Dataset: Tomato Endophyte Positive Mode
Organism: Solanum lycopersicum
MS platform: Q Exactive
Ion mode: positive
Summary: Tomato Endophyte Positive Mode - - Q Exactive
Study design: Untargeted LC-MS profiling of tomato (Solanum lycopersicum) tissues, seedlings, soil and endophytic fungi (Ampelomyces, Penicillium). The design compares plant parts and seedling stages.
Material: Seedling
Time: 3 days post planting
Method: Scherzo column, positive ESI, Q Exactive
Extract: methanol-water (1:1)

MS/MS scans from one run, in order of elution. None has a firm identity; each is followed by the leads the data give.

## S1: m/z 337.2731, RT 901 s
337.2736 [100%] [C21H37O3+ (precursor)]  95.0854 [70%] [C7H11+]  81.0701 [62%] [C6H9+]  109.1013 [28%] [C8H13+]  83.0856 [22%] [C6H11+]  93.0700 [21%] [C7H9+]  107.0854 [21%] [C8H11+]  123.1173 [11%] [C9H15+]  119.0858 [10%] [C9H11+]  79.0545 [9%] [C6H7+]  121.1012 [9%] [C9H13+]  91.0543 [8%] [C7H7+]  105.0697 [8%] [C8H9+]  97.0648 [8%] [C6H9O+]  175.1480 [7%] [C13H19+]  97.1013 [7%] [C7H13+]  133.1010 [7%] [C10H13+]  315.2267 [7%]  135.1163 [6%] [C10H15+]  137.1326 [6%] [C10H17+]  263.2357 [6%] [C18H31O+ loss of C3H6O2]  116.0662 [5%]  125.9160 [5%]
Annotation: Tentatively the lipid MG 18:2 (C21H38O4, [M+H-H2O]+).

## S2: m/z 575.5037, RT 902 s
575.5031 [100%] [C37H67O4+ (precursor)]  95.0855 [70%] [C7H11+]  81.0700 [58%] [C6H9+]  109.1011 [33%] [C8H13+]  71.0860 [24%] [C5H11+]  83.0856 [19%] [C6H11+]  123.1168 [9%] [C9H15+]  137.1333 [8%] [C10H17+]  245.2237 [7%]  263.2366 [7%] [C18H31O+]  93.0700 [7%] [C7H9+]  447.4817 [6%]  121.1015 [6%] [C9H13+]  79.0544 [6%] [C6H7+]  502.6554 [6%]  328.0320 [6%]  557.5114 [5%]  150.8555 [5%]  114.1334 [5%]  154.0983 [5%]  235.2605 [5%]
Annotation: Tentative composition C37H67O4+.

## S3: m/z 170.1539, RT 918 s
128.1434 [100%] [C8H18N+ loss of C2H2O]  170.1540 [47%] [C10H20NO+ (precursor)]  111.1167 [11%] [C8H15+ loss of C2H5NO]
Annotation: Ion C10H20NO+, likely [M+H]+ of C10H19NO; structure open.

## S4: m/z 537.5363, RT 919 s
282.2785 [100%] [C18H36NO+]  281.2948 [31%] [C18H37N2+]  299.3049 [18%] [C18H39N2O+]  518.7194 [4%]
Annotation: [M+H]+ of C34H68N2O2; probably N-[2-(hexadecanoylamino)ethyl]hexadecanamide, CCCCCCCCCCCCCCCC(=O)NCCNC(=O)CCCCCCCCCCCCCCC or a near isomer. Likely class: Fatty Acyls.
Chance of each structure for C34H68N2O2 [M+H]+: N-[2-(hexadecanoylamino)ethyl]hexadecanamide, CCCCCCCCCCCCCCCC(=O)NCCNC(=O)CCCCCCCCCCCCCCC, p=0.72; 2-hexyl-N-[2-(2-hexyldecanoylamino)ethyl]decanamide, CCCCCCCCC(CCCCCC)C(=O)NCCNC(=O)C(CCCCCC)CCCCCCCC, p=0.04; something else, p=0.24

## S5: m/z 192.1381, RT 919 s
133.0648 [100%] [C9H9O+ loss of C3H9N]  192.1382 [87%] [C12H18NO+ (precursor)]  105.0698 [44%] [C8H9+ loss of C4H9NO]
Annotation: Composition C12H18NO+; not identified further.
Chance of each structure for C12H18NO [M]+: trimethyl-[2-(4-methylphenyl)-2-oxoethyl]azanium, Cc1ccc(C(=O)C[N+](C)(C)C)cc1, p=0.39; something else, p=0.61

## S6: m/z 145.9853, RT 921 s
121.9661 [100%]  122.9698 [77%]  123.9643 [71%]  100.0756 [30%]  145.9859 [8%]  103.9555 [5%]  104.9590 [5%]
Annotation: Reads as inorganic or metal-containing ion.

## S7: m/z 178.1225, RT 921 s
178.1226 [100%] [C11H16NO+ (precursor)]  119.0491 [68%] [C8H7O+ loss of C3H9N]  91.0542 [35%] [C7H7+ loss of C4H9NO]
Annotation: Composition C11H16NO+; not identified further.
Chance of each structure for C11H16NO [M]+: trimethyl(phenacyl)azanium, C[N+](C)(C)CC(=O)c1ccccc1, p=0.28; (2-formylphenyl)methyl-trimethylazanium, C[N+](C)(C)Cc1ccccc1C=O, p=0.18; [(E)-2-(4-hydroxyphenyl)ethenyl]-trimethylazanium, C[N+](C)(C)C=Cc1ccc(O)cc1, p=0.13; trimethyl-(4-methylbenzoyl)azanium, Cc1ccc(C(=O)[N+](C)(C)C)cc1, p=0.05; something else, p=0.36

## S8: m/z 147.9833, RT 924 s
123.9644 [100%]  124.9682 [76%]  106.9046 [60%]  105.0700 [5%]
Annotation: Reads as inorganic or metal-containing ion.

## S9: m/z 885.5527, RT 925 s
547.2338 [100%] [C33H31N4O4+]  607.2559 [66%] [C35H35N4O6+]  885.5396 [11%]  606.2477 [10%] [C35H34N4O6+•]  519.2390 [10%] [C32H31N4O3+]  857.5540 [5%] [C54H73N4O5+ loss of CO]  579.2582 [5%] [C34H35N4O5+]  474.2031 [4%] [C27H28N3O5+]
Annotation: [M+H]+ of C55H72N4O6; a weak lead is Pheophytin-b, C=Cc1c(C)c2cc3nc(c4c5[nH]c(cc6nc(cc1[nH]2)C(C=O)=C6CC)c(C)c5C(=O)C4C(=O)OC)C(CCC(=O)OCC=C(C)CCCC(C)CCCC(C)CCCC(C)C)C3C or something close to it. Likely class: Tetrapyrroles and derivatives.
Chance of each structure for C55H72N4O6 [M+H]+: Pheophytin-b, C=Cc1c(C)c2cc3nc(c4c5[nH]c(cc6nc(cc1[nH]2)C(C=O)=C6CC)c(C)c5C(=O)C4C(=O)OC)C(CCC(=O)OCC=C(C)CCCC(C)CCCC(C)CCCC(C)C)C3C, p=0.65; something else, p=0.35

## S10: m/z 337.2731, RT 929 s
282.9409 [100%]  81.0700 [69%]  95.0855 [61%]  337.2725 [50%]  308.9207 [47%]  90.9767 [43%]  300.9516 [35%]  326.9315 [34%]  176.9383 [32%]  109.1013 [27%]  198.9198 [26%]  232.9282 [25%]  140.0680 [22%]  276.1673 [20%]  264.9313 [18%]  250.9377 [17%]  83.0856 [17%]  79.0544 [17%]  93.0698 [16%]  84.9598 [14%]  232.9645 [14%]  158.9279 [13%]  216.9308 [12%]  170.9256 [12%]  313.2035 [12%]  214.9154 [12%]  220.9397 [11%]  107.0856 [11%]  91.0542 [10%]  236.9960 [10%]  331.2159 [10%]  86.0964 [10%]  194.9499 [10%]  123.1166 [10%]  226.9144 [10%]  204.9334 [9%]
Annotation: Tentative composition C21H37O3+. Some main peaks are unassigned, so the spectrum may be mixed.

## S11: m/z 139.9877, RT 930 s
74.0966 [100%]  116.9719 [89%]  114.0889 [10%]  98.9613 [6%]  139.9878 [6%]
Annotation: Reads as inorganic or metal-containing ion. This scan alone may not settle the call.

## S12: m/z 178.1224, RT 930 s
178.1226 [100%] [C11H16NO+ (precursor)]  119.0491 [79%] [C8H7O+ loss of C3H9N]  91.0542 [42%] [C7H7+ loss of C4H9NO]  172.9527 [22%]  172.9421 [20%]  146.9613 [9%]  128.9506 [8%]  146.0317 [8%]  155.9745 [5%]  113.9636 [5%]  72.9374 [5%]  150.0540 [5%]  90.9476 [5%]  131.9742 [4%]  132.9586 [4%]  118.0367 [3%]
Annotation: Composition C11H16NO+; not identified further. This scan alone may not settle the call.

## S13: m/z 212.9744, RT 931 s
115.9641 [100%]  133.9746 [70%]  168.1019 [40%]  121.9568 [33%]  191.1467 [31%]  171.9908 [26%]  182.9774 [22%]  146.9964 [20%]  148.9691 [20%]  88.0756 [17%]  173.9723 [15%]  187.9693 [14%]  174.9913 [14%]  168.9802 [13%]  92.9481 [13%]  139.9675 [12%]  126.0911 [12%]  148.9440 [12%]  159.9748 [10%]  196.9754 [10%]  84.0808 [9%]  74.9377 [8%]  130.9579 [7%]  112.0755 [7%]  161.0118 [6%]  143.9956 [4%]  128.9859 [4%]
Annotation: Reads as inorganic or metal-containing ion.

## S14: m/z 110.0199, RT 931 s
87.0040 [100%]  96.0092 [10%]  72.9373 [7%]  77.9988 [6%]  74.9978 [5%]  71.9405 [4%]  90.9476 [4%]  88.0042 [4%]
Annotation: Likely magnesium adduct ion: MgC2H4N3O+.

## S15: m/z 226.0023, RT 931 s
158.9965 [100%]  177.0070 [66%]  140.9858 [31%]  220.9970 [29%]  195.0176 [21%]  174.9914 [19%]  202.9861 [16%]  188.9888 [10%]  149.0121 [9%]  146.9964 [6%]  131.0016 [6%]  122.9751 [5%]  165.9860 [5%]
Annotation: Reads as metal adduct ion.

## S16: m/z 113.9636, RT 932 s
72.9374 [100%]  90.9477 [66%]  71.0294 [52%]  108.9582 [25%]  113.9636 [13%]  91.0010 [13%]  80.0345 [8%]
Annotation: Likely iron adduct ion: FeC2H4NO+.
